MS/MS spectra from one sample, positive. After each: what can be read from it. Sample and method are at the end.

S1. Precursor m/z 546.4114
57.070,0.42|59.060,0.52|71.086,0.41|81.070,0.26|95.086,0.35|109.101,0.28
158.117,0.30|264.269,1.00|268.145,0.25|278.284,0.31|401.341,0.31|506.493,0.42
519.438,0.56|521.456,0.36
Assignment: Low-mass fragments fit 158.117 C8H16NO2+, 109.101 C8H13+, 95.086 C7H11+, 81.070 C6H9+, 71.086 C5H11+, 59.060 C2H7N2+, 57.070 C4H9+. Formula: undetermined. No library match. Elutes at 15.3 min.

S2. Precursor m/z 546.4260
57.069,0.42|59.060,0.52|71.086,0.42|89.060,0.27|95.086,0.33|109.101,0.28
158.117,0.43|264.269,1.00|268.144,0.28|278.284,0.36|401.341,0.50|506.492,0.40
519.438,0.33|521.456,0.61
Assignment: Low-mass fragments fit 158.117 C8H16NO2+, 109.101 C8H13+, 95.086 C7H11+, 89.060 C4H9O2+, 71.086 C5H11+, 59.060 C2H7N2+, 57.069 C4H9+. Formula: undetermined. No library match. Elutes at 15.3 min.

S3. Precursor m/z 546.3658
45.033,0.50 = C2H5O+|57.070,0.80 = C4H9+|59.060,0.31|67.054,0.30 = C5H7+|69.070,0.41 = C5H9+|71.086,0.56 = C5H11+
81.070,0.51 = C6H9+|83.086,0.39 = C6H11+|89.060,1.00 = C4H9O2+|95.086,0.59 = C7H11+|109.101,0.36 = C8H13+|133.087,0.57
158.118,0.44 = C8H16NO2+|264.269,0.53 = C18H34N+
Assignment: Best ion formula, uncertain: C25H56NO9S+. This spectrum alone may not be enough to confirm it. Confidence 0.59. Elutes at 15.3 min.

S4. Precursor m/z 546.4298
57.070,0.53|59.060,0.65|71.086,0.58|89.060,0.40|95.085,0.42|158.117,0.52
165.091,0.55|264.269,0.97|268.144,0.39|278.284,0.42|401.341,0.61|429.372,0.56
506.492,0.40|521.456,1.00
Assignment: Low-mass fragments fit 165.091 C10H13O2+, 158.117 C8H16NO2+, 95.085 C7H11+, 89.060 C4H9O2+, 71.086 C5H11+, 59.060 C2H7N2+, 57.070 C4H9+. Formula: undetermined. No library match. Elutes at 15.3 min.

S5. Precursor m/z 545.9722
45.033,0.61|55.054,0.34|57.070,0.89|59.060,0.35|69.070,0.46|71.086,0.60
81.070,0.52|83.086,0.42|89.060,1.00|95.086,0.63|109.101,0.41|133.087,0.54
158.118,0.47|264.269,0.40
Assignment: Low-mass fragments fit 158.118 C8H16NO2+, 109.101 C8H13+, 95.086 C7H11+, 89.060 C4H9O2+, 83.086 C6H11+, 81.070 C6H9+, 71.086 C5H11+, 69.070 C5H9+, 59.060 C2H7N2+, 57.070 C4H9+, 55.054 C4H7+, 45.033 C2H5O+. Formula: undetermined. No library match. Elutes at 15.3 min.

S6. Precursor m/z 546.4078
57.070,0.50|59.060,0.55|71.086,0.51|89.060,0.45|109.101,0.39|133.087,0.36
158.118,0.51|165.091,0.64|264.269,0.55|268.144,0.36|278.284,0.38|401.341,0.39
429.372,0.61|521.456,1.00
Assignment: Low-mass fragments fit 165.091 C10H13O2+, 158.118 C8H16NO2+, 109.101 C8H13+, 89.060 C4H9O2+, 71.086 C5H11+, 59.060 C2H7N2+, 57.070 C4H9+. Formula: undetermined. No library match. Elutes at 15.3 min.

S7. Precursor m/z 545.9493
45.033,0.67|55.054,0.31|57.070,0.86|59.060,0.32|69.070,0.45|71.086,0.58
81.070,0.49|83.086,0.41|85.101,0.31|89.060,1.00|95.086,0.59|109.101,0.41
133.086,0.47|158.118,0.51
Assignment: Low-mass fragments fit 158.118 C8H16NO2+, 109.101 C8H13+, 95.086 C7H11+, 89.060 C4H9O2+, 85.101 C6H13+, 83.086 C6H11+, 81.070 C6H9+, 71.086 C5H11+, 69.070 C5H9+, 59.060 C2H7N2+, 57.070 C4H9+, 55.054 C4H7+, 45.033 C2H5O+. Formula: undetermined. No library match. Elutes at 15.3 min.

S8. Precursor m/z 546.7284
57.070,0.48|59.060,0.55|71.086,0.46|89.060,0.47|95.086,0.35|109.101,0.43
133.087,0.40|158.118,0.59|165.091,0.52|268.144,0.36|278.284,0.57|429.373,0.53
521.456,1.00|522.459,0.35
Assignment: Low-mass fragments fit 165.091 C10H13O2+, 158.118 C8H16NO2+, 109.101 C8H13+, 95.086 C7H11+, 89.060 C4H9O2+, 71.086 C5H11+, 59.060 C2H7N2+, 57.070 C4H9+. Formula: undetermined. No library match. Elutes at 15.3 min.

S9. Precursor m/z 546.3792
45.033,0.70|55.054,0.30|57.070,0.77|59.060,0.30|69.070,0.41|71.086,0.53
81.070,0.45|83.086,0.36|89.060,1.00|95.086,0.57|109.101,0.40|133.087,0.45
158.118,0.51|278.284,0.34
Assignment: Low-mass fragments fit 158.118 C8H16NO2+, 109.101 C8H13+, 95.086 C7H11+, 89.060 C4H9O2+, 83.086 C6H11+, 81.070 C6H9+, 71.086 C5H11+, 69.070 C5H9+, 59.060 C2H7N2+, 57.070 C4H9+, 55.054 C4H7+, 45.033 C2H5O+. Formula: undetermined. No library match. Elutes at 15.3 min.

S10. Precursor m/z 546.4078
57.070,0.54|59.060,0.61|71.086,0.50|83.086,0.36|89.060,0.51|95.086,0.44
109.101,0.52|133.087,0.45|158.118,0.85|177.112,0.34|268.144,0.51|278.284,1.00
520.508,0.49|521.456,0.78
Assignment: Low-mass fragments fit 158.118 C8H16NO2+, 109.101 C8H13+, 95.086 C7H11+, 89.060 C4H9O2+, 83.086 C6H11+, 71.086 C5H11+, 59.060 C2H7N2+, 57.070 C4H9+. Formula: undetermined. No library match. Elutes at 15.3 min.

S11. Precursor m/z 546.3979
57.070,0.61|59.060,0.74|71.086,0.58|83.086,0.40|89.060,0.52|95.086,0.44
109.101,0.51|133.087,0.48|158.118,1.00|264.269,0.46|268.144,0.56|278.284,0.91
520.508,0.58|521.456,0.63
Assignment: Low-mass fragments fit 158.118 C8H16NO2+, 109.101 C8H13+, 95.086 C7H11+, 89.060 C4H9O2+, 83.086 C6H11+, 71.086 C5H11+, 59.060 C2H7N2+, 57.070 C4H9+. Formula: undetermined. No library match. Elutes at 15.4 min.

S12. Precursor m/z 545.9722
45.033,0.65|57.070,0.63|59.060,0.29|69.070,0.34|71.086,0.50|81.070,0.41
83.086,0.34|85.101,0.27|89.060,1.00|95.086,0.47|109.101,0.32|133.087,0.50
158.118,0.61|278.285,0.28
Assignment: Low-mass fragments fit 158.118 C8H16NO2+, 109.101 C8H13+, 95.086 C7H11+, 89.060 C4H9O2+, 85.101 C6H13+, 83.086 C6H11+, 81.070 C6H9+, 71.086 C5H11+, 69.070 C5H9+, 59.060 C2H7N2+, 57.070 C4H9+, 45.033 C2H5O+. Formula: undetermined. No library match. Elutes at 15.4 min.

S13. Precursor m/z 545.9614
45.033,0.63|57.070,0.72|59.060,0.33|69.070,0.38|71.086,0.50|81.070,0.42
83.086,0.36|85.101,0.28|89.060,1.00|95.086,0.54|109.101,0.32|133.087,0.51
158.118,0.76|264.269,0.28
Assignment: Low-mass fragments fit 158.118 C8H16NO2+, 109.101 C8H13+, 95.086 C7H11+, 89.060 C4H9O2+, 85.101 C6H13+, 83.086 C6H11+, 81.070 C6H9+, 71.086 C5H11+, 69.070 C5H9+, 59.060 C2H7N2+, 57.070 C4H9+, 45.033 C2H5O+. Formula: undetermined. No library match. Elutes at 15.4 min.

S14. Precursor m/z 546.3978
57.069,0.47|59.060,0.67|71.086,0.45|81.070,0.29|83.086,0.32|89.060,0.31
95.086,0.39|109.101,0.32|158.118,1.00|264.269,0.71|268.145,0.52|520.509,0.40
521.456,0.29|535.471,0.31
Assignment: Low-mass fragments fit 158.118 C8H16NO2+, 109.101 C8H13+, 95.086 C7H11+, 89.060 C4H9O2+, 83.086 C6H11+, 81.070 C6H9+, 71.086 C5H11+, 59.060 C2H7N2+, 57.069 C4H9+. Formula: undetermined. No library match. Elutes at 15.4 min.

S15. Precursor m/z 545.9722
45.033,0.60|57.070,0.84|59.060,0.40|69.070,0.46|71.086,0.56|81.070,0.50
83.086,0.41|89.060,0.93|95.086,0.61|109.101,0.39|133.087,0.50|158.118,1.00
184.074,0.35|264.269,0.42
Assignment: Low-mass fragments fit 158.118 C8H16NO2+, 109.101 C8H13+, 95.086 C7H11+, 89.060 C4H9O2+, 83.086 C6H11+, 81.070 C6H9+, 71.086 C5H11+, 69.070 C5H9+, 59.060 C2H7N2+, 57.070 C4H9+, 45.033 C2H5O+. Formula: undetermined. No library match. Elutes at 15.4 min.

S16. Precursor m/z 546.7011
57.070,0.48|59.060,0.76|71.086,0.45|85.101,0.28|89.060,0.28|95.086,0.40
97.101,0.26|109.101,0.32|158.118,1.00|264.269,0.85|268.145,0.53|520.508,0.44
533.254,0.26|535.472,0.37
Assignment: Low-mass fragments fit 158.118 C8H16NO2+, 109.101 C8H13+, 97.101 C7H13+, 95.086 C7H11+, 89.060 C4H9O2+, 85.101 C6H13+, 71.086 C5H11+, 59.060 C2H7N2+, 57.070 C4H9+. Formula: undetermined. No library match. Elutes at 15.4 min.

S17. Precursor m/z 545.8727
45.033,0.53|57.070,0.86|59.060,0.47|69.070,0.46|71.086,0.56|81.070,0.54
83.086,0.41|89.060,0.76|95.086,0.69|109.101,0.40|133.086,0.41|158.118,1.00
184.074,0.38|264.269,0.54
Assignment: Low-mass fragments fit 158.118 C8H16NO2+, 109.101 C8H13+, 95.086 C7H11+, 89.060 C4H9O2+, 83.086 C6H11+, 81.070 C6H9+, 71.086 C5H11+, 69.070 C5H9+, 59.060 C2H7N2+, 57.070 C4H9+, 45.033 C2H5O+. Formula: undetermined. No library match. Elutes at 15.4 min.

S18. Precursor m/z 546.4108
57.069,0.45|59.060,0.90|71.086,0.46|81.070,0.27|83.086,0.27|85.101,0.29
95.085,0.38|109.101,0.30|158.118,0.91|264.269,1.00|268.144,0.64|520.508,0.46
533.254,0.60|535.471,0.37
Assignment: Low-mass fragments fit 158.118 C8H16NO2+, 109.101 C8H13+, 95.085 C7H11+, 85.101 C6H13+, 83.086 C6H11+, 81.070 C6H9+, 71.086 C5H11+, 59.060 C2H7N2+, 57.069 C4H9+. Formula: undetermined. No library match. Elutes at 15.4 min.

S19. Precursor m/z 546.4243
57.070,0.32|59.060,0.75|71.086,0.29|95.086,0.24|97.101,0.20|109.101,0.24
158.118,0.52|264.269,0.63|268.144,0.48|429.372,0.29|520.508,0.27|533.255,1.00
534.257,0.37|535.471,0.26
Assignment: Low-mass fragments fit 158.118 C8H16NO2+, 109.101 C8H13+, 97.101 C7H13+, 95.086 C7H11+, 71.086 C5H11+, 59.060 C2H7N2+, 57.070 C4H9+. Formula: undetermined. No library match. Elutes at 15.4 min.

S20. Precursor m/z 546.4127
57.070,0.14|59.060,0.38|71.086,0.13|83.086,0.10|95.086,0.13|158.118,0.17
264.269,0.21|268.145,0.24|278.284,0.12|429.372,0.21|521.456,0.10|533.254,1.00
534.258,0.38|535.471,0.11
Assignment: Low-mass fragments fit 158.118 C8H16NO2+, 95.086 C7H11+, 83.086 C6H11+, 71.086 C5H11+, 59.060 C2H7N2+, 57.070 C4H9+. Formula: undetermined. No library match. Elutes at 15.4 min.

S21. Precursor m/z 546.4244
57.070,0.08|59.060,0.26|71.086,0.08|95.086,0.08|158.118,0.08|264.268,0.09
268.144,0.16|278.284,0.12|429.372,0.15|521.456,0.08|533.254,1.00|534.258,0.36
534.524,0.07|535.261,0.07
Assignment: Low-mass fragments fit 158.118 C8H16NO2+, 95.086 C7H11+, 71.086 C5H11+, 59.060 C2H7N2+, 57.070 C4H9+. Formula: undetermined. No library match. Elutes at 15.5 min.

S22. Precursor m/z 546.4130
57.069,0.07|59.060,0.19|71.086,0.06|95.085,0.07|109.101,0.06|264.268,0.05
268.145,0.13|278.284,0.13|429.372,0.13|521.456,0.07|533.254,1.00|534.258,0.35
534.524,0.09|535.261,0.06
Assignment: Low-mass fragments fit 109.101 C8H13+, 95.085 C7H11+, 71.086 C5H11+, 59.060 C2H7N2+, 57.069 C4H9+. Formula: undetermined. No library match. Elutes at 15.5 min.

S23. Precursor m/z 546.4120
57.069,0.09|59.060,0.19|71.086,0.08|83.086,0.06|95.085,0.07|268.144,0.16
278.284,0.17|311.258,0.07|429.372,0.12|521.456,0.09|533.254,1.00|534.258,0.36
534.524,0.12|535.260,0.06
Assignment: Low-mass fragments fit 95.085 C7H11+, 83.086 C6H11+, 71.086 C5H11+, 59.060 C2H7N2+, 57.069 C4H9+. Formula: undetermined. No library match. Elutes at 15.5 min.

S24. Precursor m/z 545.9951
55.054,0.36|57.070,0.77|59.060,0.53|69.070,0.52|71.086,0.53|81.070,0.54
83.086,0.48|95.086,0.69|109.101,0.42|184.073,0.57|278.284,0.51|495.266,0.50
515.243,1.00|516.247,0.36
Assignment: Low-mass fragments fit 109.101 C8H13+, 95.086 C7H11+, 83.086 C6H11+, 81.070 C6H9+, 71.086 C5H11+, 69.070 C5H9+, 59.060 C2H7N2+, 57.070 C4H9+, 55.054 C4H7+. Formula: undetermined. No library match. Elutes at 15.5 min.

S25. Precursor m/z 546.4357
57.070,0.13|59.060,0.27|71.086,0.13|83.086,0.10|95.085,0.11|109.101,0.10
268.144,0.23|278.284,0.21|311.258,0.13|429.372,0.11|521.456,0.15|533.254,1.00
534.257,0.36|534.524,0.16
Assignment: Low-mass fragments fit 109.101 C8H13+, 95.085 C7H11+, 83.086 C6H11+, 71.086 C5H11+, 59.060 C2H7N2+, 57.070 C4H9+. Formula: undetermined. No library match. Elutes at 15.5 min.

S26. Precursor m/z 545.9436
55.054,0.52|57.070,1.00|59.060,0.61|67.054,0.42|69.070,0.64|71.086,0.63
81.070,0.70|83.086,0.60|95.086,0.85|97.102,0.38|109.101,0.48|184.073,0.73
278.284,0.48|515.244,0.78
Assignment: Low-mass fragments fit 109.101 C8H13+, 97.102 C7H13+, 95.086 C7H11+, 83.086 C6H11+, 81.070 C6H9+, 71.086 C5H11+, 69.070 C5H9+, 67.054 C5H7+, 59.060 C2H7N2+, 57.070 C4H9+, 55.054 C4H7+. Formula: undetermined. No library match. Elutes at 15.5 min.

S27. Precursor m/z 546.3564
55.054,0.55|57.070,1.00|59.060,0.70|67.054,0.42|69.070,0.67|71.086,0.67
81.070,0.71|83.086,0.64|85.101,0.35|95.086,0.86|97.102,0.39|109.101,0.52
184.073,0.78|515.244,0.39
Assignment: Low-mass fragments fit 109.101 C8H13+, 97.102 C7H13+, 95.086 C7H11+, 85.101 C6H13+, 83.086 C6H11+, 81.070 C6H9+, 71.086 C5H11+, 69.070 C5H9+, 67.054 C5H7+, 59.060 C2H7N2+, 57.070 C4H9+, 55.054 C4H7+. Ranked ion formulas (unconfirmed): C28H53NO7P+ 0.10. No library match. Elutes at 15.5 min.

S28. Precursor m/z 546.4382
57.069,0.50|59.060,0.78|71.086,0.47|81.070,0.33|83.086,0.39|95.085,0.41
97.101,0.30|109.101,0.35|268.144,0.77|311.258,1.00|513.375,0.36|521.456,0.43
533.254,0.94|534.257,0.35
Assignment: Low-mass fragments fit 109.101 C8H13+, 97.101 C7H13+, 95.085 C7H11+, 83.086 C6H11+, 81.070 C6H9+, 71.086 C5H11+, 59.060 C2H7N2+, 57.069 C4H9+. Formula: undetermined. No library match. Elutes at 15.5 min.

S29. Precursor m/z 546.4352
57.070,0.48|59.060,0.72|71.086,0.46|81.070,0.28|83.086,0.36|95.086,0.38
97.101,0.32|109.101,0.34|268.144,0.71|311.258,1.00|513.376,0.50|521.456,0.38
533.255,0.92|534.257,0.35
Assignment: Low-mass fragments fit 109.101 C8H13+, 97.101 C7H13+, 95.086 C7H11+, 83.086 C6H11+, 81.070 C6H9+, 71.086 C5H11+, 59.060 C2H7N2+, 57.070 C4H9+. Formula: undetermined. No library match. Elutes at 15.5 min.

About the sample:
Organism listed for the study: Water
Method: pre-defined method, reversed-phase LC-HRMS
Material: river water passive sampler extract
Tags: Network
